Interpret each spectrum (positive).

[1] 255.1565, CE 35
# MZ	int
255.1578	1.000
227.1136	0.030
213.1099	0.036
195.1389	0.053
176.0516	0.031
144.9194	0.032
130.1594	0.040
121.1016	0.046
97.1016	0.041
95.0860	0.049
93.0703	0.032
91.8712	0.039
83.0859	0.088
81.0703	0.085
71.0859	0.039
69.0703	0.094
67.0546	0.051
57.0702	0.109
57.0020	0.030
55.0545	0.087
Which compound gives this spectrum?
Ion C12H24NaO4+, likely [M+Na]+ of C12H24O4; structure open. This scan alone may not settle the call. The spectrum may be mixed. It comes off at 9.2 min.
Fragment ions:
- 55.0545 = C4H7+
- 57.0702 = C4H9+
- 67.0546 = C5H7+
- 69.0703 = C5H9+
- 71.0859 = C5H11+
- 81.0703 = C6H9+
- 83.0859 = C6H11+
- 93.0703 = C7H9+
- 95.0860 = C7H11+
- 97.1016 = C7H13+
- 121.1016 = C9H13+
- 195.1389 = C12H19O2+ loss of H5NaO2
- 213.1099 = C9H18NaO4+ loss of C3H6
- 255.1578 = C12H24NaO4+ precursor

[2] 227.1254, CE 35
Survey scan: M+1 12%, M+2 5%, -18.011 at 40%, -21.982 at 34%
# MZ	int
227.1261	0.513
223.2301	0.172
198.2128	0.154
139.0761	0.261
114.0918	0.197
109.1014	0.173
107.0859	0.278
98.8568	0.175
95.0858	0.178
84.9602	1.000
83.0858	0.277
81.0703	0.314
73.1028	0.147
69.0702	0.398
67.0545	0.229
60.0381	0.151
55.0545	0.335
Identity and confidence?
Fragments with one fitting formula: 83.0858 C6H11+, 69.0702 C5H9+, 55.0545 C4H7+. It comes off at 9.2 min.

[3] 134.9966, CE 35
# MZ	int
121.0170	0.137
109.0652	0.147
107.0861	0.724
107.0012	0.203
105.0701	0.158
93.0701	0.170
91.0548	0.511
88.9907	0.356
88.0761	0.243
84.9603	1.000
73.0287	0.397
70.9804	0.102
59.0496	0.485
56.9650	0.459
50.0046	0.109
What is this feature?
Likely metal adduct ion. This scan alone may not settle the call. The spectrum may be mixed. It comes off at 9.2 min.

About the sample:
Sample origin: Vibrio cholerae
MS platform: Thermo Fusion Orbitrap
Genotype: wild type
Material: bacterial cells
Strain: N16961 background
Method: rp pos
Sample metadata: sample source: Bacterial origin
Data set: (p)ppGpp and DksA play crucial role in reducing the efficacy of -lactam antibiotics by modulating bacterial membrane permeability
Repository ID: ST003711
